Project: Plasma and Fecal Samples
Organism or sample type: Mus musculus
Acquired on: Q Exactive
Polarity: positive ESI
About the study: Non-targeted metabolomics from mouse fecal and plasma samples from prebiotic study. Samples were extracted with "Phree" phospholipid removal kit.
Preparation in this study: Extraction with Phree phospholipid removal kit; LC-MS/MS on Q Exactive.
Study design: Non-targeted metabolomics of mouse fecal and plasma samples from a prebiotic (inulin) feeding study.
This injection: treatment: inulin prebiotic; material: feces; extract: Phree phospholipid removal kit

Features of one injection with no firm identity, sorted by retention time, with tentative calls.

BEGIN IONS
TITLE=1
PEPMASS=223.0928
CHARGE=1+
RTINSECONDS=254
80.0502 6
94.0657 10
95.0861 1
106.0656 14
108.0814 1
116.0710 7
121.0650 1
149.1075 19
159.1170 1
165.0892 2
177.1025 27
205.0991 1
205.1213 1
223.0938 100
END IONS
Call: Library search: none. Formula: undetermined. Fragments with one fitting formula: 116.0710 C5H10NO2+, 95.0861 C7H11+.

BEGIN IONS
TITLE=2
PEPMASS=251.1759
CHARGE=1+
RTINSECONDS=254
87.0447 10 C4H7O2+
105.0705 1
119.0860 1
131.0856 1
137.0599 3 C8H9O2+
138.1280 3 C9H16N+
145.0650 3
164.1069 1
165.1389 36 C10H17N2+
177.0913 15 C11H13O2+
205.0861 13
233.0812 6
233.1596 2
251.1757 100 precursor
END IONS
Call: Best ion formula, uncertain: C14H23N2O2+. A better scan would help confirm this. (p = 0.76)

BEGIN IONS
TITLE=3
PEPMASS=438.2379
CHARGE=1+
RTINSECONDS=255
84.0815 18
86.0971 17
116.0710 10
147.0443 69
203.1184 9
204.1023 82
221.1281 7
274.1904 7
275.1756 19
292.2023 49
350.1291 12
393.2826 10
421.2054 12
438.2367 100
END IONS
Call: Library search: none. Formula: undetermined. Fragments with one fitting formula: 116.0710 C5H10NO2+, 86.0971 C5H12N+, 84.0815 C5H10N+.

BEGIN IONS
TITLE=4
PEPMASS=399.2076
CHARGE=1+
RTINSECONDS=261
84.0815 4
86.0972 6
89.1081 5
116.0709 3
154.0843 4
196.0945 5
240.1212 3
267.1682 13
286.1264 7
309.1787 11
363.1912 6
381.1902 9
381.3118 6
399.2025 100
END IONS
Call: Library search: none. Formula: undetermined. Fragments with one fitting formula: 116.0709 C5H10NO2+, 89.1081 C4H13N2+, 86.0972 C5H12N+, 84.0815 C5H10N+.

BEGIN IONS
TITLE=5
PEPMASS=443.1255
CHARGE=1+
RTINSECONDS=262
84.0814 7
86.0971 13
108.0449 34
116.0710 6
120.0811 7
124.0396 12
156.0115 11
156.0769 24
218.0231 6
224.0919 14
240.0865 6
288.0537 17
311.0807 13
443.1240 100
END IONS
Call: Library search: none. Formula: undetermined. Fragments with one fitting formula: 156.0769 C6H10N3O2+, 124.0396 C6H6NO2+, 120.0811 C8H10N+, 116.0710 C5H10NO2+, 108.0449 C6H6NO+, 86.0971 C5H12N+, 84.0814 C5H10N+.

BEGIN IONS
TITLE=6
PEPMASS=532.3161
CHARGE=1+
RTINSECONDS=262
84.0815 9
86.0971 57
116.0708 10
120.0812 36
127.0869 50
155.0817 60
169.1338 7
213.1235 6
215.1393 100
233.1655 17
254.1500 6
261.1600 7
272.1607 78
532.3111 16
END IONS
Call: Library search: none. Formula: undetermined. Fragments with one fitting formula: 169.1338 C9H17N2O+, 155.0817 C7H11N2O2+, 127.0869 C6H11N2O+, 120.0812 C8H10N+, 116.0708 C5H10NO2+, 86.0971 C5H12N+, 84.0815 C5H10N+.

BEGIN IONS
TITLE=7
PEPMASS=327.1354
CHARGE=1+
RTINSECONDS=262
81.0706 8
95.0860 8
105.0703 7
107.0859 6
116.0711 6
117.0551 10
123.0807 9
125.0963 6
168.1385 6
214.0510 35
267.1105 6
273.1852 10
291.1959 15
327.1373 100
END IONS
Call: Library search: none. Formula: undetermined. Fragments with one fitting formula: 125.0963 C8H13O+, 123.0807 C8H11O+, 117.0551 C5H9O3+, 116.0711 C5H10NO2+, 107.0859 C8H11+, 105.0703 C8H9+, 95.0860 C7H11+, 81.0706 C6H9+.

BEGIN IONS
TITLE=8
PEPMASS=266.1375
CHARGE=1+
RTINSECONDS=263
84.0812 5 C5H10N+
105.0706 4 C8H9+
136.0395 8 C7H6NO2+
150.0560 4
152.1433 8 C10H18N+
154.0501 15 C7H8NO3+
182.0492 6
196.0613 3
206.1175 9 C12H16NO2+
224.1283 60 C12H18NO3+
248.0918 3
248.1642 12
249.2338 4
266.1376 100 precursor
END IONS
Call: Best ion formula, uncertain: C12H21NNaO4+. A better scan would help confirm this. (p = 0.52)

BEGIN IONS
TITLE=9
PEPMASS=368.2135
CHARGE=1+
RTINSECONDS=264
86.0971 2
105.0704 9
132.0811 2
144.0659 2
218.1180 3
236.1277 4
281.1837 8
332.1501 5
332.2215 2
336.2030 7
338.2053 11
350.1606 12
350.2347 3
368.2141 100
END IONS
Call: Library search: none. Formula: undetermined. Fragments with one fitting formula: 144.0659 C6H10NO3+, 132.0811 C9H10N+, 105.0704 C8H9+, 86.0971 C5H12N+.

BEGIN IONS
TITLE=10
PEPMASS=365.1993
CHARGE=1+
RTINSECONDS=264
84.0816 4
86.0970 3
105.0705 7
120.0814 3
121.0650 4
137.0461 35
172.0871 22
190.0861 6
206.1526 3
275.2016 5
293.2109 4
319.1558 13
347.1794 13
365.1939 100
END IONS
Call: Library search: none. Formula: undetermined. Fragments with one fitting formula: 172.0871 C10H10N3+, 137.0461 C5H5N4O+, 121.0650 C8H9O+, 120.0814 C8H10N+, 105.0705 C8H9+, 86.0970 C5H12N+, 84.0816 C5H10N+.

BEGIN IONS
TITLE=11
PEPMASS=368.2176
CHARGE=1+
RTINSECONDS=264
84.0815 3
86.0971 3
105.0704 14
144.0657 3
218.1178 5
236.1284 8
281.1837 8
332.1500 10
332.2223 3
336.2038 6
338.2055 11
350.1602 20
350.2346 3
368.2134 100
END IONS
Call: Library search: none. Formula: undetermined. Fragments with one fitting formula: 144.0657 C6H10NO3+, 105.0704 C8H9+, 86.0971 C5H12N+, 84.0815 C5H10N+.

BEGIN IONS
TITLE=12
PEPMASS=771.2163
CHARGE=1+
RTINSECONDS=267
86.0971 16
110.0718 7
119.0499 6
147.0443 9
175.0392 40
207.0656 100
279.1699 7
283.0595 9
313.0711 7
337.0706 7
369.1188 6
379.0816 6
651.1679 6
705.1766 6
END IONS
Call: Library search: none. Formula: undetermined. Fragments with one fitting formula: 86.0971 C5H12N+.

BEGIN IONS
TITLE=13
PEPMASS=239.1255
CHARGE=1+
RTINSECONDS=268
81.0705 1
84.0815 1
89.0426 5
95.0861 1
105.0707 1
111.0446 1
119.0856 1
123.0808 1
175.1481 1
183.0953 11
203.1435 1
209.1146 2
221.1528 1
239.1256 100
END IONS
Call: Best ion formula, uncertain: C11H20NaO4+. A better scan would help confirm this.

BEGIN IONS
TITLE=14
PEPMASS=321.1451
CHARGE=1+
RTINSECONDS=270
84.0814 46 C5H10N+
86.0971 77 C5H12N+
87.1004 7
106.0657 10 C7H8N+
130.0865 18 C6H12NO2+
146.0602 20 C9H8NO+
162.0551 100 C9H8NO2+
164.0706 18 C9H10NO2+
190.0498 43 C10H8NO3+
192.1749 92
207.0767 11 C10H11N2O3+
275.1392 75 C15H19N2O3+
276.2324 27
285.1233 23 C16H17N2O3+
END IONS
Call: C16H21N2O5+; most likely C16H20N2O5 as [M+H]+. No structure assigned. Likely class: Carboxylic acids and derivatives. A better scan would help confirm this. (p = 0.80)

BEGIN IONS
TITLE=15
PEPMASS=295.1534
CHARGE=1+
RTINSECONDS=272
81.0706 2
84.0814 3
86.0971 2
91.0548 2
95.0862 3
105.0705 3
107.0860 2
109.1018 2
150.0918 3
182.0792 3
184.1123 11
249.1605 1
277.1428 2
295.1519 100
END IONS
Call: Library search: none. Formula: undetermined. Neutral losses: H2O to 277.1428. Fragments with one fitting formula: 150.0918 C9H12NO+, 109.1018 C8H13+, 107.0860 C8H11+, 105.0705 C8H9+, 95.0862 C7H11+, 91.0548 C7H7+, 86.0971 C5H12N+, 84.0814 C5H10N+, 81.0706 C6H9+.

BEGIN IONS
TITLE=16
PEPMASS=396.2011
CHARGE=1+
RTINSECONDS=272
84.0815 2
86.0972 5 C5H12N+
116.0710 3
117.0339 2
145.0287 23 C9H5O2+
166.0868 3
166.1229 3
177.0549 100 C10H9O3+
184.1337 5 C10H18NO2+
202.1441 8 C10H20NO3+
220.1547 10 C10H22NO4+
378.1898 5
378.2298 5
396.2001 16 precursor
END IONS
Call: C20H30NO7+; most likely C20H29NO7 as [M+H]+. No structure assigned. Likely class: Cinnamic acids and derivatives. (p = 0.84)

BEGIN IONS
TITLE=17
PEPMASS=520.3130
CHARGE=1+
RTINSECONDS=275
84.0816 2 C5H10N+
86.0972 5 C5H12N+
89.0605 5
116.0708 3 C5H10NO2+
133.0863 4
211.1063 4 C8H16N2NaO3+
251.1385 2
264.1689 9 C12H23N3NaO2+
291.1785 3 C13H24N4NaO2+
292.1646 2 C13H23N3NaO3+
310.1739 18
377.2528 17 C18H34N4NaO3+
423.2597 18
520.3132 100 precursor
END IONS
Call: C24H43N5NaO6+; most likely C24H43N5O6 as [M+Na]+. No structure assigned. Another ion of the same compound would help confirm this. (p = 0.81)

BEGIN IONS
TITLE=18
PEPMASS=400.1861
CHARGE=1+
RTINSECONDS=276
84.0815 100 C5H10N+
86.0971 42 C5H12N+
182.0967 28 C13H12N+
225.1025 25 C14H13N2O+
226.0867 11 C14H12NO2+
227.1181 17 C14H15N2O+
265.1699 6 C18H21N2+
293.1649 10 C19H21N2O+
310.1917 65 C19H24N3O+
336.1710 12 C20H22N3O2+
354.1817 44 C20H24N3O3+
356.1972 37 C20H26N3O3+
382.1767 8 C21H24N3O4+
400.1876 53 precursor
END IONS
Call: Best ion formula, uncertain: C21H26N3O5+. (p = 0.78)

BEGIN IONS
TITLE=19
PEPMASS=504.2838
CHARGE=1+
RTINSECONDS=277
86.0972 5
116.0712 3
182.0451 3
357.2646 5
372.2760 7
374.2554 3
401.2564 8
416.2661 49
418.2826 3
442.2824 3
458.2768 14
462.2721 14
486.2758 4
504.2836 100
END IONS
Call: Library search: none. Ranked ion formulas (unconfirmed): C28H39N3NaO4+, score 0.16. Fragments with one fitting formula: 116.0712 C5H10NO2+, 86.0972 C5H12N+.

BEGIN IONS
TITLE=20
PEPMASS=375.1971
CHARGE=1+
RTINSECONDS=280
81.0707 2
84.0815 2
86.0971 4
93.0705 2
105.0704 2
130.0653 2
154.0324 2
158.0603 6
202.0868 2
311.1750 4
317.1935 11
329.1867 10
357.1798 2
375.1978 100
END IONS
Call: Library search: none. Formula: undetermined. Fragments with one fitting formula: 130.0653 C9H8N+, 105.0704 C8H9+, 93.0705 C7H9+, 86.0971 C5H12N+, 84.0815 C5H10N+, 81.0707 C6H9+.

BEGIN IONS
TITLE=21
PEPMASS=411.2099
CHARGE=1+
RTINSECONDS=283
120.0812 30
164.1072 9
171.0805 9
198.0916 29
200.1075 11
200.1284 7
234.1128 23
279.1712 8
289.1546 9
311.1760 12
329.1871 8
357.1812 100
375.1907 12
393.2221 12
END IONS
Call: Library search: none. Formula: undetermined. Fragments with one fitting formula: 164.1072 C10H14NO+, 120.0812 C8H10N+.

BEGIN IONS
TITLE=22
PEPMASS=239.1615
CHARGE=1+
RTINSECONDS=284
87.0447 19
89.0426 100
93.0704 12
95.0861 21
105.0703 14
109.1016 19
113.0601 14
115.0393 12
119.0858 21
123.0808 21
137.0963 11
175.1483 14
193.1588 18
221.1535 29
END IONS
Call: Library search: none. Formula: undetermined. Fragments with one fitting formula: 87.0447 C4H7O2+.

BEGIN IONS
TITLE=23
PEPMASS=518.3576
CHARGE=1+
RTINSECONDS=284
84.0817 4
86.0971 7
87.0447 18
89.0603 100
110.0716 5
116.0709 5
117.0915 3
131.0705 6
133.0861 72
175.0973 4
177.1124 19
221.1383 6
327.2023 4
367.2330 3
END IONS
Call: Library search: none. Formula: undetermined. Fragments with one fitting formula: 133.0861 C6H13O3+, 131.0705 C6H11O3+, 89.0603 C4H9O2+, 87.0447 C4H7O2+, 86.0971 C5H12N+.

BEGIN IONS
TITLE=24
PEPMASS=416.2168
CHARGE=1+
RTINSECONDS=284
84.0814 2
86.0971 5 C5H12N+
103.0398 2
105.0708 1
110.0717 2
116.0710 2
120.0814 1
202.0848 1
271.1083 1
273.1717 1
315.1680 30 C16H24N2NaO3+
354.1789 2
372.1897 61 C18H27N3NaO4+
416.2168 100 precursor
END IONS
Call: C20H31N3NaO5+; most likely C20H31N3O5 as [M+Na]+. No structure assigned. (p = 0.78)

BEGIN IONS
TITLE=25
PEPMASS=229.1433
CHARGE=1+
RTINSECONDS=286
81.0705 23 C6H9+
91.0548 11 C7H7+
105.0704 18 C8H9+
114.1281 19
116.0710 9
119.0859 15 C9H11+
121.1015 13 C9H13+
123.1172 25 C9H15+
147.1170 92 C11H15+
157.1014 15 C12H13+
165.1276 43 C11H17O+
175.1119 23 C12H15O+
193.1225 11 C12H17O2+
229.1436 100 precursor
END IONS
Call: Probably FA 12:2;O2, C12H20O4, as [M+H]+. (p = 0.76)

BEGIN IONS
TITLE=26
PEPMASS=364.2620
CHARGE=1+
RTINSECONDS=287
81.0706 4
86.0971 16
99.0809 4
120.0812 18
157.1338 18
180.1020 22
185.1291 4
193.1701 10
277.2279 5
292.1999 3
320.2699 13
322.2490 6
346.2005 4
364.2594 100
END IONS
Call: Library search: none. Formula: undetermined. Fragments with one fitting formula: 157.1338 C8H17N2O+, 120.0812 C8H10N+, 99.0809 C6H11O+, 86.0971 C5H12N+, 81.0706 C6H9+.

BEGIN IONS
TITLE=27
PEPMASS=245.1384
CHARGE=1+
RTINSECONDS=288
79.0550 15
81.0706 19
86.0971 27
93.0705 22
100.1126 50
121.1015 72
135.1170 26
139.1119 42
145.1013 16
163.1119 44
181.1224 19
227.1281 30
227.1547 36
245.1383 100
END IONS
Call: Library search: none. Formula: undetermined. Neutral losses: H2O to 227.1281, CH2O2 + H2O to 181.1224. Fragments with one fitting formula: 139.1119 C9H15O+, 135.1170 C10H15+, 121.1015 C9H13+, 100.1126 C6H14N+, 93.0705 C7H9+, 86.0971 C5H12N+, 81.0706 C6H9+, 79.0550 C6H7+.

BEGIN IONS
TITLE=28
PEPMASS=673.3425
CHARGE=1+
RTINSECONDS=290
138.0527 3 C5H9NNaO2+
301.1522 4
304.1158 4
319.1629 6
364.2203 4 C17H31N3NaO4+
368.2311 3 C20H31N3NaO2+
410.2408 3
414.2368 7 C21H33N3NaO4+
456.2476 7 C23H35N3NaO5+
511.2895 18
553.3001 24
637.3223 9
655.3316 3 C32H48N4NaO9+
673.3424 100 precursor
END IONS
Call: C32H50N4NaO10+; most likely C32H50N4O10 as [M+Na]+. No structure assigned. Likely class: Carboxylic acids and derivatives. (p = 0.88).
Structure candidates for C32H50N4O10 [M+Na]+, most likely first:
- CC(C)CC(NC(=O)C(Cc1ccccc1)NCC(=O)C(O)C(O)C(O)CO)C(=O)NC(CC(C)C)C(=O)N1CCCC1C(=O)O (in silico) (0.06)
- CCC(C)C(NC(=O)C(Cc1ccccc1)NCC(=O)C(O)C(O)C(O)CO)C(=O)NC(CC(C)C)C(=O)N1CCCC1C(=O)O (in silico) (0.03)
- CCC(C)C(NC(=O)C(CC(C)C)NC(=O)C(Cc1ccccc1)NCC(=O)C(O)C(O)C(O)CO)C(=O)N1CCCC1C(=O)O (in silico) (0.03)
- something else (0.88)

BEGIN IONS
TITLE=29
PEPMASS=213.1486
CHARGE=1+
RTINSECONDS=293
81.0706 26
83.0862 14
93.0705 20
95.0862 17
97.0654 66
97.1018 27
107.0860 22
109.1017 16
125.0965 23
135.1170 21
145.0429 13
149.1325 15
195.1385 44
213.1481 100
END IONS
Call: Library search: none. Formula: undetermined. Neutral losses: H2O to 195.1385, CH2O2 + H2O to 149.1325. Fragments with one fitting formula: 149.1325 C11H17+, 135.1170 C10H15+, 125.0965 C8H13O+, 109.1017 C8H13+, 107.0860 C8H11+, 97.1018 C7H13+, 97.0654 C6H9O+, 95.0862 C7H11+, 93.0705 C7H9+, 83.0862 C6H11+, 81.0706 C6H9+.
